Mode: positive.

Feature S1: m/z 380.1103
strong (>30%): 312.122 [C18H18NO4+] 334.104 [C18H17NNaO4+]
medium (5-30%): 284.091 [C16H14NO4+] 313.125 335.108
weak (<5%): 118.086 240.102 285.094 340.117 380.112 [C19H19NNaO6+ (precursor)]
Best ion formula, uncertain: C19H19NNaO6+. This ion alone may not settle the call. Estimated probability 0.87. Retention 218 s.

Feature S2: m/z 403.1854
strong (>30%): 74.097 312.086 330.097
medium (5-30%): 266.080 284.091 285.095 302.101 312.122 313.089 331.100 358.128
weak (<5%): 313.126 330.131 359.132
Precursor loses C2H7N to 358.128, C3H9NO2 to 312.122. Small ions: 74.097 C4H12N+. No formula scored well. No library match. Retention 218 s.

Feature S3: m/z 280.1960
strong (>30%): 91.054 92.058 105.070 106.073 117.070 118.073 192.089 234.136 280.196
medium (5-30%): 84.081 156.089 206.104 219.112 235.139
No formula scored well. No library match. Retention 222 s.

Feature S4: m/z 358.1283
strong (>30%): 266.081 [C16H12NO3+] 312.086 [C17H14NO5+] 330.097 [C17H16NO6+]
medium (5-30%): 267.084 284.091 [C16H14NO4+] 313.089 331.100
weak (<5%): 90.977 210.090 212.071 220.935 240.101 285.095 358.129 [C19H20NO6+ (precursor)]
Ion C19H20NO6+, likely [M+H]+ of C19H19NO6; structure open. Estimated probability 0.88. Retention 217 s.
Candidates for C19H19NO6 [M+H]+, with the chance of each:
CCOC(=O)c1cn2c(cc1=O)-c1cc3c(cc1CC2)OCC(O)CO3, p=0.10
other, p=0.90

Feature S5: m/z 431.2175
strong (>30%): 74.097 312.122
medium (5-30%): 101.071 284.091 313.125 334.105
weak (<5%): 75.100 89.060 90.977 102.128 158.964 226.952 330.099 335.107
Small ions: 101.071 C4H9N2O+, 74.097 C4H12N+. Tentative formulas, best first: C23H31N2O6+ 0.26. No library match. Retention 218 s.

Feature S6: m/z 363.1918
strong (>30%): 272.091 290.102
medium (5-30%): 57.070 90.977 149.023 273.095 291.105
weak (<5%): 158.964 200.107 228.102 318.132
Small ions: 57.070 C4H9+. Tentative formulas, best first: C19H27N2O5+ 0.08. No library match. Retention 213 s.

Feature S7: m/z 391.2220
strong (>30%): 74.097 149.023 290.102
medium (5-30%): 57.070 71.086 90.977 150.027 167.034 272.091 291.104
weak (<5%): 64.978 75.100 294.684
Tentative formulas, best first: C21H31N2O5+ 0.57. The first would be C21H30N2O5 as [M+H]+. If C21H31N2O5+: assigned ions: 290.102 C15H16NO5+, 167.034 C8H7O4+, 149.023 C8H5O3+, 74.097 C4H12N+, 71.086 C5H11+, 57.070 C4H9+. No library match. Retention 212 s.

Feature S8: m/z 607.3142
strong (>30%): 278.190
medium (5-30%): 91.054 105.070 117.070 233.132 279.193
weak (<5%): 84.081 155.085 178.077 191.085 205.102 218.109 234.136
Small ions: 117.070 C9H9+, 105.070 C8H9+, 91.054 C7H7+. No formula scored well. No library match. Retention 221 s.

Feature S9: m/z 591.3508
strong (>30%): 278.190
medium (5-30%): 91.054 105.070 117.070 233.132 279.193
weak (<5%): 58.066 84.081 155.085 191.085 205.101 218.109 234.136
Small ions: 117.070 C9H9+, 105.070 C8H9+, 91.054 C7H7+. No formula scored well. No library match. Retention 221 s.

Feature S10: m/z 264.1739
strong (>30%): 91.054 [C7H7+ benzyl/tropylium] 105.070 [C8H9+] 117.070 [C9H9+] 191.085 [C15H11+] 233.132 [C18H17+] 264.174 [C19H22N+ (precursor)]
medium (5-30%): 70.065 [C4H8N+] 129.070 [C10H9+] 155.086 [C12H11+] 179.086 [C14H11+] 192.089 205.101 [C16H13+ (*C=C1c2ccccc2CCc2ccccc21)] 218.109 [C17H14+•] 234.136
Likely Nortriptyline, CNCCC=C1c2ccccc2CCc2ccccc21 (C19H21N, [M+H]+). Estimated probability 0.74. Retention 219 s.
Candidates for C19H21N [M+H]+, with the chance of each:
Nortriptyline, CNCCC=C1c2ccccc2CCc2ccccc21, p=0.74
other, p=0.26

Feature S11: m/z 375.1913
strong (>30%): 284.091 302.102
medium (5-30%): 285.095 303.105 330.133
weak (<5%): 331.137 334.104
Best ion formula, uncertain: C20H27N2O5+. Some main peaks are unassigned, so the spectrum may be mixed. Retention 218 s.

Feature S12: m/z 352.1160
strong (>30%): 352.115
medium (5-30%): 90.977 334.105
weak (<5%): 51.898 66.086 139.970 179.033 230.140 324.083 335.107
Composition C18H19NNaO5+; not identified further. A better scan would help confirm this. Retention 215 s.

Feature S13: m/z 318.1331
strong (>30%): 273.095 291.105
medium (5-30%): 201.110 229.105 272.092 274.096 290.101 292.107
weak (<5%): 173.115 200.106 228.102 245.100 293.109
Best ion formula, uncertain: C17H20NO5+. A better scan would help confirm this. Some main peaks are unassigned, so the spectrum may be mixed. Retention 214 s.

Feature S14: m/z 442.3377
strong (>30%): 59.050 [C3H7O+] 117.091 [C6H13O2+]
medium (5-30%): 175.133 [C9H19O3+] 338.160
weak (<5%): 57.034 90.977 99.080 120.940 193.230 228.103
Likely PPG (7), CC(O)COC(C)COC(C)COC(C)COC(C)COC(C)COC(C)CO (C21H44O8, [M+NH4]+). Estimated probability 0.84. Retention 216 s.
Candidates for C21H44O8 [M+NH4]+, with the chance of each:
PPG (7), CC(O)COC(C)COC(C)COC(C)COC(C)COC(C)COC(C)CO, p=0.84
CC(O)COCC(C)OCC(C)OCC(C)OCC(C)OCC(C)OCC(C)O, p=0.03
other, p=0.13

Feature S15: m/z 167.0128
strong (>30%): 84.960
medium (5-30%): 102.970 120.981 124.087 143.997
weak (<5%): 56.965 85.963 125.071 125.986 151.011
Probably not a sample metabolite as such: calcium adduct ion, CaC5H7N2O2+. Estimated probability 0.89. Retention 214 s.

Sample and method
Organism: Mus musculus
Acquired on: Q Exactive
Study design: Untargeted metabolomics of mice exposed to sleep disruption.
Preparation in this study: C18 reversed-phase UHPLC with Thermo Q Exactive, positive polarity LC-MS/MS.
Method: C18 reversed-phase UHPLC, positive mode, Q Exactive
Material: standard mix
Strain: C57BL/6N
Run type: standard
Data set: ONR MouseStudy
MassIVE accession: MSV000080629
